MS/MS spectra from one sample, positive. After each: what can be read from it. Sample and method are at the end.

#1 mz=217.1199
95.0610 / 31.5 C5H7N2+
110.0717 / 72.9 C5H8N3+
134.0715 / 67.1 C7H8N3+ (loss of C3H5N3)
135.0680 / 42.4
136.0886 / 48.1
149.0840 / 36.7
175.0977 / 80.5 C9H11N4+ (loss of CH2N2)
176.0953 / 82.2
177.1142 / 36.7
217.1205 / 100.0 C10H13N6+ (precursor)
Call: Best ion formula, uncertain: C10H13N6+. This scan alone may not settle the call. (p = 0.72). RT = 386 s

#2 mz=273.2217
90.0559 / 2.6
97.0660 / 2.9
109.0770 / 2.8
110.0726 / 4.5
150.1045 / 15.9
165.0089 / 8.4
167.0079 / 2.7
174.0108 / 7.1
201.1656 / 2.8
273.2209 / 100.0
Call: Best ion formula, uncertain: C19H29O+. This scan alone may not settle the call. RT = 390 s

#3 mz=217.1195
110.0716 / 67.2 C5H8N3+
134.0714 / 64.5 C7H8N3+ (loss of C3H5N3)
135.0680 / 47.0 C6H7N4+ (loss of C4H6N2)
136.0885 / 61.7
137.0837 / 35.9
149.0820 / 47.0 C7H9N4+ (loss of C3H4N2)
175.0979 / 92.5 C9H11N4+ (loss of CH2N2)
176.0952 / 76.2
177.1156 / 51.7
217.1200 / 100.0 C10H13N6+ (precursor)
Call: Best ion formula, uncertain: C10H13N6+. This scan alone may not settle the call. (p = 0.80). RT = 399 s

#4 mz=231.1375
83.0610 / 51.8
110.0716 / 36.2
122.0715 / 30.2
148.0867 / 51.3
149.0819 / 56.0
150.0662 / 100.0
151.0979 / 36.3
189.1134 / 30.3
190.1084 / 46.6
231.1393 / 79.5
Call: Small ions: 110.0716 C5H8N3+, 83.0610 C4H7N2+. Commonly read as 110.0716 (histidine immonium), though other structures fit. RT = 383 s

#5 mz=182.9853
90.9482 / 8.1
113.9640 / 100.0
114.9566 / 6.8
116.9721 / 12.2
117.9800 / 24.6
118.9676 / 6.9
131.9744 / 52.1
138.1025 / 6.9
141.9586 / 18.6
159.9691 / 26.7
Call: Likely inorganic or metal-containing ion. (p = 0.80). RT = 384 s

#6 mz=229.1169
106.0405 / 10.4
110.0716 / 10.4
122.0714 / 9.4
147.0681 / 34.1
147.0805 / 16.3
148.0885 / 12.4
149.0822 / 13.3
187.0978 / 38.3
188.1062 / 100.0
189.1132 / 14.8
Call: Small ions: 122.0714 C6H8N3+, 110.0716 C5H8N3+. RT = 400 s

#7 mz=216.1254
110.0717 / 27.5 C5H8N3+
134.0715 / 68.0 C7H8N3+ (loss of C4H6N2)
135.0680 / 30.4
149.0821 / 38.3 C7H9N4+ (loss of C4H5N)
174.0913 / 30.3 C9H10N4+•
175.0978 / 100.0 C9H11N4+ (loss of C2H3N)
176.0951 / 62.1
176.1073 / 36.6
177.1029 / 24.7
216.1246 / 97.4 C11H14N5+ (precursor)
Call: Best ion formula, uncertain: C11H14N5+. The call may need more than this one scan. (p = 0.72). RT = 393 s

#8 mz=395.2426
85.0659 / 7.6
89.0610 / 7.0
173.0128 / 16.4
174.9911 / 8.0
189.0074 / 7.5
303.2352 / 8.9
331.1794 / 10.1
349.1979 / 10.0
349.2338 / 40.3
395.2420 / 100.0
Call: No annotation. RT = 397 s

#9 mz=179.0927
95.0608 / 21.7 C5H7N2+ (loss of C3H4N2O)
110.0716 / 15.6 C5H8N3+ (loss of C3H3NO)
112.0873 / 11.1 C5H10N3+ (loss of C3HNO)
116.9721 / 11.1
136.0869 / 16.8 C7H10N3+ (loss of HNCO)
137.0821 / 100.0 C6H9N4+ (loss of C2H2O)
138.1023 / 17.3
139.0615 / 16.7 C5H7N4O+ (loss of C3H4)
139.0975 / 11.5
179.0926 / 22.4 C8H11N4O+ (precursor)
Call: Ion C8H11N4O+, likely [M+H]+ of C8H10N4O; structure open. (p = 0.83). RT = 388 s

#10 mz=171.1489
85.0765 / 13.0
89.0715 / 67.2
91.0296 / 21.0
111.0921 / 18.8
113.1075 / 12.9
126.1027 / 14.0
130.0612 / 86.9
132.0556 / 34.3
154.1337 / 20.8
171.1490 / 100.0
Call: Best ion formula, uncertain: C9H19N2O+. The call may need more than this one scan. RT = 386 s

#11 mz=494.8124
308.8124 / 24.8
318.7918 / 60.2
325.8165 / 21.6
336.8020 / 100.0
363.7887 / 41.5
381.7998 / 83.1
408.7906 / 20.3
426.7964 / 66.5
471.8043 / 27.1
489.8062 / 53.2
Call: Likely inorganic or metal-containing ion. (p = 0.80). RT = 394 s

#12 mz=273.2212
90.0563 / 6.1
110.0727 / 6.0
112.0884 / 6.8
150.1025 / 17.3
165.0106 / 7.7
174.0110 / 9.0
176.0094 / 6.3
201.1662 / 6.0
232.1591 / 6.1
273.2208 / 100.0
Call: Best ion formula, uncertain: C19H29O+. This scan alone may not settle the call. RT = 395 s

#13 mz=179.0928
95.0608 / 23.1 C5H7N2+ (loss of C3H4N2O)
97.0765 / 11.6 C5H9N2+ (loss of C3H2N2O)
110.0716 / 17.4 C5H8N3+ (loss of C3H3NO)
112.0873 / 15.3 C5H10N3+ (loss of C3HNO)
136.0869 / 19.8 C7H10N3+ (loss of HNCO)
137.0822 / 100.0 C6H9N4+ (loss of C2H2O)
138.1023 / 19.8
139.0615 / 17.0 C5H7N4O+ (loss of C3H4)
139.0976 / 12.5
179.0928 / 23.4 C8H11N4O+ (precursor)
Call: Ion C8H11N4O+, likely [M+H]+ of C8H10N4O; structure open. (p = 0.83). RT = 402 s

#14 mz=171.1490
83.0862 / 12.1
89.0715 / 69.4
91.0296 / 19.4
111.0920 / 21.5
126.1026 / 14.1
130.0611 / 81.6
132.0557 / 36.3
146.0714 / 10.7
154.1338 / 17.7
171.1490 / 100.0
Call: Best ion formula, uncertain: C9H19N2O+. This scan alone may not settle the call. RT = 392 s

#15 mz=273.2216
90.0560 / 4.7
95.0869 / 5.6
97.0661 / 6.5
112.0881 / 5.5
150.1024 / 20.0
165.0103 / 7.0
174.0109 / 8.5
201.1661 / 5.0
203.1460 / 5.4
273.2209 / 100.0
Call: Best ion formula, uncertain: C19H29O+. This scan alone may not settle the call. RT = 401 s

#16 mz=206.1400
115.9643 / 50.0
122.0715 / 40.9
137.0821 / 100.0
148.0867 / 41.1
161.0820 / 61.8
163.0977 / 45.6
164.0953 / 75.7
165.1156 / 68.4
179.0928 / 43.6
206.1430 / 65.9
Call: Losses from the precursor: C2H7N to 161.0820. Small ions: 148.0867 C8H10N3+, 122.0715 C6H8N3+. RT = 386 s

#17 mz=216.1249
110.0716 / 28.0 C5H8N3+
134.0714 / 82.3 C7H8N3+ (loss of C4H6N2)
135.0680 / 36.7
149.0839 / 36.3
173.0822 / 29.4 C9H9N4+ (loss of C2H5N)
174.0907 / 31.3 C9H10N4+•
175.0978 / 100.0 C9H11N4+ (loss of C2H3N)
176.0951 / 68.1
176.1073 / 40.0
216.1244 / 99.6 C11H14N5+ (precursor)
Call: Best ion formula, uncertain: C11H14N5+. The call may need more than this one scan. (p = 0.74). RT = 401 s

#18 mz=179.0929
95.0608 / 20.2 C5H7N2+ (loss of C3H4N2O)
110.0716 / 16.2 C5H8N3+ (loss of C3H3NO)
111.9686 / 8.6
112.0873 / 11.2 C5H10N3+ (loss of C3HNO)
116.9721 / 13.9
136.0869 / 14.1 C7H10N3+ (loss of HNCO)
137.0822 / 100.0 C6H9N4+ (loss of C2H2O)
138.1023 / 14.2
139.0613 / 14.7 C5H7N4O+ (loss of C3H4)
179.0927 / 22.0 C8H11N4O+ (precursor)
Call: Ion C8H11N4O+, likely [M+H]+ of C8H10N4O; structure open. (p = 0.83). RT = 382 s

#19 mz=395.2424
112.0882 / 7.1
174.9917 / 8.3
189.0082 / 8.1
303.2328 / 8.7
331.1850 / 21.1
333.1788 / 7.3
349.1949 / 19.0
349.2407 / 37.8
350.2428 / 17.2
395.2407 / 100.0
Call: Best ion formula, uncertain: C20H36NaO6+. This scan alone may not settle the call. RT = 403 s

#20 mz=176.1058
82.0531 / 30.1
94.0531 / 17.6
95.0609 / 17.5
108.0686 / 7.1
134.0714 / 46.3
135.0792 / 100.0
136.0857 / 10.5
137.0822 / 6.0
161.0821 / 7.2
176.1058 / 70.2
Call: Small ions: 134.0714 C7H8N3+. RT = 396 s

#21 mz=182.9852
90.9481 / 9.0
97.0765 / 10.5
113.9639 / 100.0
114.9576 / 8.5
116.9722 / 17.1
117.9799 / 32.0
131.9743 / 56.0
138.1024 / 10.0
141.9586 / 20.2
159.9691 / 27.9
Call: Likely inorganic or metal-containing ion. (p = 0.80). RT = 391 s

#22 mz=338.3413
81.0711 / 10.3 C6H9+
83.0862 / 36.1 C6H11+
95.0866 / 23.4 C7H11+
97.1024 / 24.4 C7H13+
109.1028 / 18.1
111.1182 / 17.6 C8H15+
114.0921 / 8.5 C6H12NO+
135.1179 / 17.1 C10H15+
321.3190 / 17.1
338.3416 / 100.0 C22H44NO+ (precursor)
Call: A weak lead: FA 22:1 amide, C22H43NO, [M+H]+. (p = 0.53). RT = 383 s

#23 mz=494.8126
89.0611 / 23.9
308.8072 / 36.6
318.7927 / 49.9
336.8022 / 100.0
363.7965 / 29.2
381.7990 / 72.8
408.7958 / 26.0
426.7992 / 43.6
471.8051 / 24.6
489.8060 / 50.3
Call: Likely inorganic or metal-containing ion. (p = 0.80). RT = 400 s

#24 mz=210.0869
97.0765 / 6.4 C5H9N2+
110.0716 / 11.1 C5H8N3+
112.0874 / 5.6 C5H10N3+ (loss of C4H2O3)
122.0715 / 7.4 C6H8N3+ (loss of C3H4O3)
124.0869 / 10.6 C6H10N3+ (loss of C3H2O3)
150.0661 / 25.9 C7H8N3O+ (loss of C2H4O2)
165.1135 / 7.2
168.0766 / 100.0 C7H10N3O2+ (loss of C2H2O)
169.0816 / 9.6
201.0276 / 6.5
Call: Best ion formula, uncertain: C9H12N3O3+. (p = 0.85). RT = 390 s

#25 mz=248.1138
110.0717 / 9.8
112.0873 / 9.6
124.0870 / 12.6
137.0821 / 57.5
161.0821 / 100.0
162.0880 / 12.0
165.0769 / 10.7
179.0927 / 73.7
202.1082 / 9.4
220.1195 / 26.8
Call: Losses from the precursor: CO to 220.1195. Candidate ion formulas, none certain: C11H14N5O2+ (71% of fragment height). Top candidate: [M+H]+ of C11H13N5O2. Under C11H14N5O2+: fragments: 220.1195 C10H14N5O+, 179.0927 C8H11N4O+, 165.0769 C7H9N4O+, 161.0821 C8H9N4+, 137.0821 C6H9N4+, 124.0870 C6H10N3+, 112.0873 C5H10N3+, 110.0717 C5H8N3+. RT = 402 s

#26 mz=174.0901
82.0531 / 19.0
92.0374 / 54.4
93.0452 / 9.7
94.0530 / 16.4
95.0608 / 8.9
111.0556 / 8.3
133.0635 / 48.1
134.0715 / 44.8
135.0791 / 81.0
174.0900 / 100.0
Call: Small ions: 134.0715 C7H8N3+. RT = 384 s

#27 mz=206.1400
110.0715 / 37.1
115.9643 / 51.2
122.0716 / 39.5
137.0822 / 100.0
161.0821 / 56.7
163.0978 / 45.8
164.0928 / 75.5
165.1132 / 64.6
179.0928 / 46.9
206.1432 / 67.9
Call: Losses from the precursor: C3H6 to 164.0928, C2H7N to 161.0821. Small ions: 122.0716 C6H8N3+, 110.0715 C5H8N3+. Commonly read as 110.0715 (histidine immonium), though other structures fit. RT = 392 s

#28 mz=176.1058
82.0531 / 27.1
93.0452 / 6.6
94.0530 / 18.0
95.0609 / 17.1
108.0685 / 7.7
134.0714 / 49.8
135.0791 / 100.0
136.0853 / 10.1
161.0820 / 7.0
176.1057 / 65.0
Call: Small ions: 134.0714 C7H8N3+. RT = 402 s

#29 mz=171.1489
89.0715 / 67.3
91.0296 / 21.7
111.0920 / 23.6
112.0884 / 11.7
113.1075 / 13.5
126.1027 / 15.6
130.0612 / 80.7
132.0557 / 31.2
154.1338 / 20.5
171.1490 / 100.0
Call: Best ion formula, uncertain: C9H19N2O+. This scan alone may not settle the call. RT = 398 s

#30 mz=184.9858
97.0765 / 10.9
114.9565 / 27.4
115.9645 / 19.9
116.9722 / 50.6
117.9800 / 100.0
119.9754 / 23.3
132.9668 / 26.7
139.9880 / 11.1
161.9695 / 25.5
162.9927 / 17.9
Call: Likely inorganic or metal-containing ion. (p = 0.80). RT = 402 s

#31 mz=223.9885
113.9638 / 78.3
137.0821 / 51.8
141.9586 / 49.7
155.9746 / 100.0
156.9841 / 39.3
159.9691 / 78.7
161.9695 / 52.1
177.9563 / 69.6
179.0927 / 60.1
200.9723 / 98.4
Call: Likely inorganic or metal-containing ion. (p = 0.80). RT = 390 s

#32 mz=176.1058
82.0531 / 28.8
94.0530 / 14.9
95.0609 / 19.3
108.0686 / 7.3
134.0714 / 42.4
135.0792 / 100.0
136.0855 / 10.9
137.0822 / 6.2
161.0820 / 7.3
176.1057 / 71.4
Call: Small ions: 134.0714 C7H8N3+. RT = 382 s

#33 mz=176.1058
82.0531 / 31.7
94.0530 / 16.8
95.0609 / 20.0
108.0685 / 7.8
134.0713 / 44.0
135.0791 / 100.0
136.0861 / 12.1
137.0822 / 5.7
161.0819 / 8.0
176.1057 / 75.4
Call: Small ions: 134.0713 C7H8N3+. RT = 390 s

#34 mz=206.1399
112.0873 / 40.8 C5H10N3+ (loss of C5H6N2)
115.9643 / 52.0
122.0714 / 39.5 C6H8N3+ (loss of C4H8N2)
137.0822 / 100.0 C6H9N4+ (loss of C4H7N)
161.0822 / 58.3 C8H9N4+ (loss of C2H7N)
163.0974 / 52.0 C8H11N4+ (loss of C2H5N)
164.0952 / 73.2
165.1132 / 70.1 C8H13N4+ (loss of C2H3N)
179.0928 / 57.4
206.1401 / 70.5 C10H16N5+ (precursor)
Call: Best ion formula, uncertain: C10H16N5+. (p = 0.68). RT = 398 s

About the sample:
Listed for the study as a whole: Homo sapiens, environmental samples
Instrument: Orbitrap (Q-Exactive)
Preparation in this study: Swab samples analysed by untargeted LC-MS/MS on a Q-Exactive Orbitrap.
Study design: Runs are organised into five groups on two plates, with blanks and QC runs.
Material: swab
